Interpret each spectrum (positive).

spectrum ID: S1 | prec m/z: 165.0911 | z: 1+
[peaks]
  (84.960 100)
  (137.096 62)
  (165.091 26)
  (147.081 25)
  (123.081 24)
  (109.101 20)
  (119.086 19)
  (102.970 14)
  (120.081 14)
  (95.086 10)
Neutral losses: H2O to 147.081, CO to 137.096, C2H2O to 123.081, CH2O2 to 119.086. Small ions: 137.096 C9H13O+, 123.081 C8H11O+, 120.081 C8H10N+, 119.086 C9H11+, 109.101 C8H13+, 95.086 C7H11+. Observed at 1.9 min.

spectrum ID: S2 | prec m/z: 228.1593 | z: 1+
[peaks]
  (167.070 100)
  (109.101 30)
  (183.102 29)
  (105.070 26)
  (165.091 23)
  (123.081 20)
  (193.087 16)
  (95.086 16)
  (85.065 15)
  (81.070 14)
Composition C12H22NO3+; not identified further. Confidence 0.93. Observed at 1.9 min.
Peak formulas, by exact mass: 81.070 C6H9+ | 85.065 C5H9O+ | 95.086 C7H11+ | 105.070 C8H9+ | 109.101 C8H13+ | 123.081 C8H11O+ | 165.091 C10H13O2+ | 183.102 C10H15O3+

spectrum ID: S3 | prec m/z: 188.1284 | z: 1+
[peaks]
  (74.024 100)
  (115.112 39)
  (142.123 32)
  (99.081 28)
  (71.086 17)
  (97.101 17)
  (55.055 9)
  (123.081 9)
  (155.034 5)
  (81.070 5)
[M+H]+ of C9H17NO3, probably 2-amino-4-oxononanoic acid, CCCCCC(=O)CC(N)C(=O)O. Class: Carboxylic acids and derivatives. Confidence 0.70. Observed at 1.9 min.
Structure candidates for C9H17NO3 [M+H]+, most likely first: 2-amino-4-oxononanoic acid, CCCCCC(=O)CC(N)C(=O)O, p=0.70 | something else, p=0.30
Peak formulas, by exact mass: 55.055 C4H7+ | 71.086 C5H11+ | 74.024 C2H4NO2+ | 81.070 C6H9+ | 97.101 C7H13+ | 99.081 C6H11O+ | 115.112 C7H15O+ | 123.081 C8H11O+ | 142.123 C8H16NO+

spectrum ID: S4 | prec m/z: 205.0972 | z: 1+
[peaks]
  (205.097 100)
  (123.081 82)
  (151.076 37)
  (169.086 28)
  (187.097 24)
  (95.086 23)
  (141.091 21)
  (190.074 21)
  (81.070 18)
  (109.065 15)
C11H13N2O2+; most likely C11H12N2O2 as [M+H]+. No structure assigned. Confidence 0.74. Observed at 1.9 min.
Peak formulas, by exact mass: 81.070 C6H9+ | 95.086 C7H11+ | 109.065 C7H9O+ | 123.081 C8H11O+ | 151.076 C9H11O2+ | 190.074 C10H10N2O2+• | 205.097 C11H13N2O2+ (precursor)

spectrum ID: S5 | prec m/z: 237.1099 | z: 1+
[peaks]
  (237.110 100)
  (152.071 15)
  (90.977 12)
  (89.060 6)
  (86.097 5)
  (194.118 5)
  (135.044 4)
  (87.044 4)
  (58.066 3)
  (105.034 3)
Small ions: 89.060 C4H9O2+, 87.044 C4H7O2+, 86.097 C5H12N+, 58.066 C3H8N+. Commonly read as 89.060 (polyethylene glycol unit), 86.097 (leucine or isoleucine immonium), though other structures fit. Observed at 1.9 min.

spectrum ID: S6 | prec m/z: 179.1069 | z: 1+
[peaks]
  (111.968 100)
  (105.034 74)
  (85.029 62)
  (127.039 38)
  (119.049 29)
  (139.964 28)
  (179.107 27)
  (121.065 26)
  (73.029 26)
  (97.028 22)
Small ions: 121.065 C8H9O+, 97.028 C5H5O2+, 85.029 C4H5O2+, 73.029 C3H5O2+. Observed at 1.9 min.

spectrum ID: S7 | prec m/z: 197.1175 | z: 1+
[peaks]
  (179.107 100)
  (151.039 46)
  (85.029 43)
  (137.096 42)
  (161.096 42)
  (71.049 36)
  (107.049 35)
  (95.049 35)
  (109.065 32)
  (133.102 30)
Neutral losses: H2O to 179.107, 2 H2O to 161.096, C2H4O2 to 137.096, CH2O2 + H2O to 133.102. Small ions: 137.096 C9H13O+, 133.102 C10H13+, 109.065 C7H9O+, 107.049 C7H7O+, 95.049 C6H7O+, 85.029 C4H5O2+, 71.049 C4H7O+. Observed at 1.9 min.

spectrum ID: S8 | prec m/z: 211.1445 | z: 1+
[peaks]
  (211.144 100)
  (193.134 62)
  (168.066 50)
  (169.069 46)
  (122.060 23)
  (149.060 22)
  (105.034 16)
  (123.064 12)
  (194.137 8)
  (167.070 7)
Best ion formula, uncertain: C11H19N2O2+. Observed at 1.9 min.

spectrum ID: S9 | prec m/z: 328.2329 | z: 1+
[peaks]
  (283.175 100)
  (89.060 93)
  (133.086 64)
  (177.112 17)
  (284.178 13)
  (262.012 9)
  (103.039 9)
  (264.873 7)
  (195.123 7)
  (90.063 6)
[M+NH4]+ of C14H30O7; best candidate, uncertain: CCOCCOCCOCCOCCOCCOCCO. Confidence 0.60. Observed at 1.9 min.
Structure candidates for C14H30O7 [M+NH4]+, most likely first: CCOCCOCCOCCOCCOCCOCCO, p=0.60 | something else, p=0.40
Peak formulas, by exact mass: 89.060 C4H9O2+ | 103.039 C4H7O3+ | 133.086 C6H13O3+ | 177.112 C8H17O4+ | 195.123 C8H19O5+ | 283.175 C12H27O7+

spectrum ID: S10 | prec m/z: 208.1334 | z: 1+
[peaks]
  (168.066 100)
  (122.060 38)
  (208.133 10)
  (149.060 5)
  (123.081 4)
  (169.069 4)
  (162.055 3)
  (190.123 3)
Best ion formula, uncertain: C12H18NO2+. Much of the strong signal is not assigned to this ion. Observed at 2.0 min.

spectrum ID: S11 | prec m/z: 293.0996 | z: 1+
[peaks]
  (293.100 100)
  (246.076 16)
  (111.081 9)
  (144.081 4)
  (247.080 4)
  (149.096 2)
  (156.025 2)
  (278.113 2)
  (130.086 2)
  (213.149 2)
Best ion formula, uncertain: C13H18NaO6+. Another ion of the same compound would help confirm this. Observed at 2.0 min.

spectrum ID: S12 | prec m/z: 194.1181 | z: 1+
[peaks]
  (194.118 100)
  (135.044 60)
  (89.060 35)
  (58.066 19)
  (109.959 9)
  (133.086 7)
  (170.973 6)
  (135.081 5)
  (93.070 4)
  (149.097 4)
Best ion formula, uncertain: C11H16NO2+. Confidence 0.66. Observed at 2.0 min.
Structure candidates for C11H16NO2 [M]+, most likely first: (3-carboxyphenyl)methyl-trimethylazanium, C[N+](C)(C)Cc1cccc(C(=O)O)c1, p=0.30 | (4-carboxyphenyl)methyl-trimethylazanium, C[N+](C)(C)Cc1ccc(C(=O)O)cc1, p=0.05 | something else, p=0.65
Peak formulas, by exact mass: 58.066 C3H8N+ | 93.070 C7H9+ | 135.044 C8H7O2+ | 135.081 C9H11O+ | 149.097 C10H13O+ | 194.118 C11H16NO2+ (precursor)

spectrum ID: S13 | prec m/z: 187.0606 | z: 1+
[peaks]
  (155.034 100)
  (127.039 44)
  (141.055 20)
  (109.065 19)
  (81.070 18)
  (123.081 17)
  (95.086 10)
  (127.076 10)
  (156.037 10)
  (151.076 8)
C8H11O5+; most likely C8H10O5 as [M+H]+. No structure assigned. Confidence 0.81. Observed at 2.0 min.
Peak formulas, by exact mass: 81.070 C6H9+ | 109.065 C7H9O+ | 127.039 C6H7O3+ | 141.055 C7H9O3+ | 155.034 C7H7O4+

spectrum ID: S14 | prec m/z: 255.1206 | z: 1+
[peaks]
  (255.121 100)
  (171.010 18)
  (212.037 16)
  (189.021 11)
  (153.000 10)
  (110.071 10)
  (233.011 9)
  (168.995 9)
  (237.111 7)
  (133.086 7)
Neutral losses: H2O to 237.111. Small ions: 133.086 C6H13O3+, 110.071 C5H8N3+. Commonly read as 133.086 (polyethylene glycol unit), 110.071 (histidine immonium), though other structures fit. Observed at 2.0 min.

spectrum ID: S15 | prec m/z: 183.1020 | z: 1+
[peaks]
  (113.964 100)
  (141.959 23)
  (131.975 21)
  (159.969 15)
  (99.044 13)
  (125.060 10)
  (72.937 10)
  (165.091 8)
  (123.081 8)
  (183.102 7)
Composition C10H15O3+; not identified further. Possibly formed in the source. Much of the strong signal is not assigned to this ion. Observed at 2.0 min.

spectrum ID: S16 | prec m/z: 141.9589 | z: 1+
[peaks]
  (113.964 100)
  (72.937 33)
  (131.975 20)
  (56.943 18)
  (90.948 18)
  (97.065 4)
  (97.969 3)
Likely iron adduct ion: FeC3H4NO2+. Confidence 0.97. Observed at 2.1 min.

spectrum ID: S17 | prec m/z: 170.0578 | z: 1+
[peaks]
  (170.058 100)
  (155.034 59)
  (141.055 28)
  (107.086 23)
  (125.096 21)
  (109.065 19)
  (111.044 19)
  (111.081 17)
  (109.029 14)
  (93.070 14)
C6H13KNO2+; most likely C6H13NO2 as [M+K]+. No structure assigned. Another ion of the same compound would help confirm this. Confidence 0.77. Observed at 2.1 min.

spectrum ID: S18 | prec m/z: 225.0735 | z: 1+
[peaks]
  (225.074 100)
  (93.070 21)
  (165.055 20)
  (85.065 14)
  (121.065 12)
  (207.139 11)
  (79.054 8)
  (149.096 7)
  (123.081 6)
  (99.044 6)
C9H14NaO5+; most likely C9H14O5 as [M+Na]+. No structure assigned. Confidence 0.77. Observed at 2.1 min.
Peak formulas, by exact mass: 79.054 C6H7+ | 85.065 C5H9O+ | 93.070 C7H9+ | 99.044 C5H7O2+ | 121.065 C8H9O+ | 123.081 C8H11O+ | 165.055 C9H9O3+ | 225.074 C9H14NaO5+ (precursor)

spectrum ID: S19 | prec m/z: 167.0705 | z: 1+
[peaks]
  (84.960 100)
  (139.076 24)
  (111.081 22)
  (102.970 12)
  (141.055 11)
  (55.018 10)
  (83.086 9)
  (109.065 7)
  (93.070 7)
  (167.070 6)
Composition C9H11O3+; not identified further. Much of the strong signal is not assigned to this ion. Observed at 2.1 min.

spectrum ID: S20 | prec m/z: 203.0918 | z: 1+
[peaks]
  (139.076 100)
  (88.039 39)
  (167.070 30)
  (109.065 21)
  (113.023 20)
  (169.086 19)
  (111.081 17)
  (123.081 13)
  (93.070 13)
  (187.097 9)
Best ion formula, uncertain: C9H15O5+. Confidence 0.56. Observed at 2.1 min.
Peak formulas, by exact mass: 93.070 C7H9+ | 109.065 C7H9O+ | 111.081 C7H11O+ | 113.023 C5H5O3+ | 123.081 C8H11O+ | 139.076 C8H11O2+ | 167.070 C9H11O3+

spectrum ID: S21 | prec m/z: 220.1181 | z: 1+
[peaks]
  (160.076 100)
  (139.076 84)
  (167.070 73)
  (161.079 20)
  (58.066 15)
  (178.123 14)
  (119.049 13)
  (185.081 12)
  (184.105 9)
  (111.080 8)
C9H18NO5+; most likely C9H14O5 as [M+NH4]+. No structure assigned. Confidence 0.98. Observed at 2.1 min.
Peak formulas, by exact mass: 111.080 C7H11O+ | 119.049 C8H7O+ | 139.076 C8H11O2+ | 167.070 C9H11O3+ | 185.081 C9H13O4+

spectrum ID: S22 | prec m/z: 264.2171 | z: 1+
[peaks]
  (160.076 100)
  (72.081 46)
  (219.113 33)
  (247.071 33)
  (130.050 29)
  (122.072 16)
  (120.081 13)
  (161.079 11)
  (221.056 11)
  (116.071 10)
Best ion formula, uncertain: C13H30NO4+. This scan alone may not settle the call. Much of the strong signal is not assigned to this ion. Observed at 2.1 min.

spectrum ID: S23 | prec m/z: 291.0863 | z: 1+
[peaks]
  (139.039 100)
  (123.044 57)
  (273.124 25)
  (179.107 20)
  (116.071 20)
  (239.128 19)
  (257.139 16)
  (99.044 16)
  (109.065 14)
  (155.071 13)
Small ions: 155.071 C8H11O3+, 139.039 C7H7O3+, 123.044 C7H7O2+, 116.071 C5H10NO2+, 109.065 C7H9O+, 99.044 C5H7O2+. Observed at 2.1 min.

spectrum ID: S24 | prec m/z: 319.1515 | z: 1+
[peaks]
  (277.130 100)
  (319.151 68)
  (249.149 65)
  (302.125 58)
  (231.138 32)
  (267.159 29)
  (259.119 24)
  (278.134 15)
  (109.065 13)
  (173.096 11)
Best ion formula, uncertain: C14H19N6O3+. This scan alone may not settle the call. Confidence 0.75. Observed at 2.1 min.
Peak formulas, by exact mass: 109.065 C7H9O+ | 259.119 C13H15N4O2+ | 277.130 C13H17N4O3+ | 302.125 C14H16N5O3+ | 319.151 C14H19N6O3+ (precursor)

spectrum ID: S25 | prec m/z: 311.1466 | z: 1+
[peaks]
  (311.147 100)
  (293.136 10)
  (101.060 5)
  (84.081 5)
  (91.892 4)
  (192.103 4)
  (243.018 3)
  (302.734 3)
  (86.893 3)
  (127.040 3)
Neutral losses: H2O to 293.136. Small ions: 127.040 C6H7O3+, 101.060 C5H9O2+, 84.081 C5H10N+. Commonly read as 84.081 (lysine or pipecolate immonium), though other structures fit. Observed at 2.1 min.

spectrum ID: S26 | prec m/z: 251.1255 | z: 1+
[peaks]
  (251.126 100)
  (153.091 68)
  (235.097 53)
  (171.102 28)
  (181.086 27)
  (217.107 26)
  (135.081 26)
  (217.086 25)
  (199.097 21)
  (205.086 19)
Best ion formula, uncertain: C12H20NaO4+. Confidence 0.78. Observed at 2.1 min.
Peak formulas, by exact mass: 135.081 C9H11O+ | 153.091 C9H13O2+ | 171.102 C9H15O3+ | 181.086 C10H13O3+ | 199.097 C10H15O4+ | 251.126 C12H20NaO4+ (precursor)

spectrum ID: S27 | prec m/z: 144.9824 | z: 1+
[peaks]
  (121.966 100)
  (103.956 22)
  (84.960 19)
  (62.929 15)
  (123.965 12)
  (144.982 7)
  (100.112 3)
Likely inorganic or metal-containing ion. Confidence 0.80. Observed at 2.1 min.

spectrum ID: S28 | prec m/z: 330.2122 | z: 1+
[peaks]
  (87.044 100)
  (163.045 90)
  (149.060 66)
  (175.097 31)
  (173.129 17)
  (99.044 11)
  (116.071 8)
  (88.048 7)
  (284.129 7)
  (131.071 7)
Small ions: 173.129 C8H17N2O2+, 116.071 C5H10NO2+, 99.044 C5H7O2+, 87.044 C4H7O2+. Observed at 2.1 min.

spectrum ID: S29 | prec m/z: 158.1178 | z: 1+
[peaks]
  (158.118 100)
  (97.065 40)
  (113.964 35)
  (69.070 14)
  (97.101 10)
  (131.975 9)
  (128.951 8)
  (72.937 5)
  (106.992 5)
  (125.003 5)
Composition C8H16NO2+; not identified further. Observed at 2.2 min.

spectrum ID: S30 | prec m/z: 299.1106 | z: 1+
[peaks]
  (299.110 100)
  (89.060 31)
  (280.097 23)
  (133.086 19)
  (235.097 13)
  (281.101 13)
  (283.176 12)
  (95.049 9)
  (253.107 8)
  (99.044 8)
C12H20NaO7+; most likely C12H20O7 as [M+Na]+. No structure assigned. Another ion of the same compound would help confirm this. Confidence 0.89. Observed at 2.2 min.
Peak formulas, by exact mass: 89.060 C4H9O2+ | 95.049 C6H7O+ | 99.044 C5H7O2+ | 133.086 C6H13O3+ | 281.101 C12H18NaO6+ | 299.110 C12H20NaO7+ (precursor)

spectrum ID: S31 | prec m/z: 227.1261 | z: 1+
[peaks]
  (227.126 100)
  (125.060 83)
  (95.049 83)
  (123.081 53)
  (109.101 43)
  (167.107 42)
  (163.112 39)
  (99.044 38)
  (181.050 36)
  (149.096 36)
Small ions: 167.107 C10H15O2+, 163.112 C11H15O+, 149.096 C10H13O+, 123.081 C8H11O+, 109.101 C8H13+, 99.044 C5H7O2+, 95.049 C6H7O+. Observed at 2.2 min.

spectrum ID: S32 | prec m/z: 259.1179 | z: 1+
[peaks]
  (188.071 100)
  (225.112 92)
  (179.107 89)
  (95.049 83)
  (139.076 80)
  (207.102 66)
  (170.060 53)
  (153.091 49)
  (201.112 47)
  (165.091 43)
Composition C12H19O6+; not identified further. Confidence 0.99. Observed at 2.2 min.
Peak formulas, by exact mass: 95.049 C6H7O+ | 139.076 C8H11O2+ | 153.091 C9H13O2+ | 165.091 C10H13O2+ | 179.107 C11H15O2+ | 201.112 C10H17O4+

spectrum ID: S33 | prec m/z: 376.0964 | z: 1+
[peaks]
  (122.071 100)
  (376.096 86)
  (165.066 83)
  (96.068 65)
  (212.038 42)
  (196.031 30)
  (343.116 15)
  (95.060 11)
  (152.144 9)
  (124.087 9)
C17H18N3O5S+; most likely C17H17N3O5S as [M+H]+. No structure assigned. This scan alone may not settle the call. Confidence 0.87. Observed at 2.2 min.
Peak formulas, by exact mass: 95.060 C5H7N2+ | 122.071 C6H8N3+ | 124.087 C6H10N3+ | 165.066 C8H9N2O2+ | 212.038 C9H10NO3S+ | 343.116 C17H17N3O5+• | 376.096 C17H18N3O5S+ (precursor)

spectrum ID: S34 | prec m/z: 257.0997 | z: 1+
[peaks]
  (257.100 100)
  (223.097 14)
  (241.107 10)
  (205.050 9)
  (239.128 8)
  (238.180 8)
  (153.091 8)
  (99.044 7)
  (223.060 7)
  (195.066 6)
Composition C10H18NaO6+; not identified further. Another ion of the same compound would help confirm this. Observed at 2.2 min.

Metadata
Sample origin: Homo sapiens
MS platform: Q Exactive
Study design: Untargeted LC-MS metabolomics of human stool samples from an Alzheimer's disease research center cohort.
This injection: material: stool
Data set: U19 Stanford ADRC Samples
Tags: metabolomics, stool samples
Accession: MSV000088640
